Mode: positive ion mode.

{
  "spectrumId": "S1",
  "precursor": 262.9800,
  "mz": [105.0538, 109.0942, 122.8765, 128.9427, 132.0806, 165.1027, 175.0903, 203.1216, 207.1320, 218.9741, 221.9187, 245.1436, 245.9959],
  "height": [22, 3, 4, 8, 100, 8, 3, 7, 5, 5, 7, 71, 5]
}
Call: No annotation. RT = 0.6 min

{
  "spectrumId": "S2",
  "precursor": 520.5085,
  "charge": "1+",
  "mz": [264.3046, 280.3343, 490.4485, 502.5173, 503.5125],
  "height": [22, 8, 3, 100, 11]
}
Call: The ion is C34H66NO2+. A better scan would help confirm this. Much of the strong signal is not assigned to this ion. RT = 0.6 min

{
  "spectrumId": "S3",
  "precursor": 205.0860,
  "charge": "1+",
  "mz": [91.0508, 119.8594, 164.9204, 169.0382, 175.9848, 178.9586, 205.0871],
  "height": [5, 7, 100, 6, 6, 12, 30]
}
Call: Reads as inorganic or metal-containing ion. A better scan would help confirm this. Confidence 0.78. RT = 0.6 min

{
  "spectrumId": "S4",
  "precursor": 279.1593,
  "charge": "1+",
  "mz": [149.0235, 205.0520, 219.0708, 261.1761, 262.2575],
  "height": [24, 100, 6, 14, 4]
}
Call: The ion is C16H23O4+. A better scan would help confirm this. Much of the strong signal is not assigned to this ion. RT = 0.0 min

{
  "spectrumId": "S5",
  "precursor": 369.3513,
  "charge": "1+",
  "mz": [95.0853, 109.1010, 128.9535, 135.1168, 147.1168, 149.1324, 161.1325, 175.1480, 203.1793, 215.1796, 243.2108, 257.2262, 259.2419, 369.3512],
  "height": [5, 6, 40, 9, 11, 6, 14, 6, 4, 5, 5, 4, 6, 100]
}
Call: [M+H-H2O]+ of C27H46O; best candidate, uncertain: Cholesterol, CC(C)CCCC(C)C1CCC2C3CC=C4CC(O)CCC4(C)C3CCC12C. Likely class: Steroids and steroid derivatives. Confidence 0.59. RT = 0.3 min.
Ranked candidates for C27H46O [M+H-H2O]+: Cholesterol, CC(C)CCCC(C)C1CCC2C3CC=C4CC(O)CCC4(C)C3CCC12C, p=0.59; other, p=0.41

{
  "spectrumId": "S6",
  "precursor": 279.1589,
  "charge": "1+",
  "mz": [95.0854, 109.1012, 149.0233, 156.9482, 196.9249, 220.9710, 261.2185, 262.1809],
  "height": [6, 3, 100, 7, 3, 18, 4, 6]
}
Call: Likely formula C16H22O4 ([M+H]+, ion C16H23O4+). Likely class: Benzene and substituted derivatives. Confidence 0.94. RT = 1.3 min.
Ranked candidates for C16H22O4 [M+H]+: Dibutyl phthalate, CCCCOC(=O)c1ccccc1C(=O)OCCCC, p=0.30; Diisobutyl phthalate, CC(C)COC(=O)c1ccccc1C(=O)OCC(C)C, p=0.11; MEHP, CCCCC(CC)COC(=O)c1ccccc1C(=O)O, p=0.08; Octyl hydrogen phthalate, CCCCCCCCOC(=O)c1ccccc1C(=O)O, p=0.05; other, p=0.46

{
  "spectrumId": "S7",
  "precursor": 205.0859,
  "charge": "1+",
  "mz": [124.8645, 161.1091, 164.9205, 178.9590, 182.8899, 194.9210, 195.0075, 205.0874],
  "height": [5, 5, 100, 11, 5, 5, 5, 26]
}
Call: Reads as inorganic or metal-containing ion. A better scan would help confirm this. Confidence 0.78. RT = 0.1 min

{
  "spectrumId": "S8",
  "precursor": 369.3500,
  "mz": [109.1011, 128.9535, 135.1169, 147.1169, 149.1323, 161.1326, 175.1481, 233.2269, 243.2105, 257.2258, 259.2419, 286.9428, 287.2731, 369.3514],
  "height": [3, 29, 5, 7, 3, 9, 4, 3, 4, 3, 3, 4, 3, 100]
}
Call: Peaks explained: 161.1326 C12H17+, 147.1169 C11H15+. [M+H-H2O]+ of C27H46O; best candidate, uncertain: Cholesterol, CC(C)CCCC(C)C1CCC2C3CC=C4CC(O)CCC4(C)C3CCC12C. Confidence 0.59. RT = 0.7 min.
Ranked candidates for C27H46O [M+H-H2O]+: Cholesterol, CC(C)CCCC(C)C1CCC2C3CC=C4CC(O)CCC4(C)C3CCC12C, p=0.59; other, p=0.41

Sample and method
Acquired on: LTQ Velos ETD
Preparation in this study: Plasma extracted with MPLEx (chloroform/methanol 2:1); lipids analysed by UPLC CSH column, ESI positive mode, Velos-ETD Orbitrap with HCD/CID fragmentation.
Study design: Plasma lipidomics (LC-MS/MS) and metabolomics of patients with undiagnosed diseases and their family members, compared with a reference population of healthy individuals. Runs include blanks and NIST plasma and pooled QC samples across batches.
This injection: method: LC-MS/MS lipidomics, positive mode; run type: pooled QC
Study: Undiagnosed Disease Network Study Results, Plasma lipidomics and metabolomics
